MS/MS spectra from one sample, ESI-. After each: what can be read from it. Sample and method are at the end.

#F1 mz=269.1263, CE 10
strong (>30%): 269.126 [C11H17N4O4- precursor]
weak (<5%): 251.115 [C11H15N4O3- (H2O lost)] 137.036 [C6H5N2O2-] 207.125 [C10H15N4O- (CH2O3 lost)] 89.024 [C3H5O3-] 227.115 [C9H15N4O3- (C2H2O lost)]
Call: C11H17N4O4-; most likely C11H18N4O4 as [M-H]-. No structure assigned.
Structure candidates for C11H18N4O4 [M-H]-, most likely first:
  CNC(CCc1nc(CC(N)C(=O)O)c[nH]1)C(=O)O (0.26)
  CCCCC=NNc1ccc([NH+]([O-])O)cc1[NH+]([O-])O (0.07)
  CC1C(=O)NCC(=O)NC(CCC(N)=O)C(=O)N1C (in silico) (0.03)
  none of these (0.64)

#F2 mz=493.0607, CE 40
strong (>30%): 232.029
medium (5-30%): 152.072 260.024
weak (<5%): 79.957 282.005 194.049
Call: Ranked ion formulas (unconfirmed): C17H21N2O11S2- (score 0.32, explains 100%). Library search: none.

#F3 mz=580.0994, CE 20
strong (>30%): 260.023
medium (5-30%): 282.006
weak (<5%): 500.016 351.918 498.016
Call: Ranked ion formulas (unconfirmed): C16H28N3O16P2- (score 0.09, explains 100%). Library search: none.

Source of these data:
Organism listed for the study: Homo sapiens
Title: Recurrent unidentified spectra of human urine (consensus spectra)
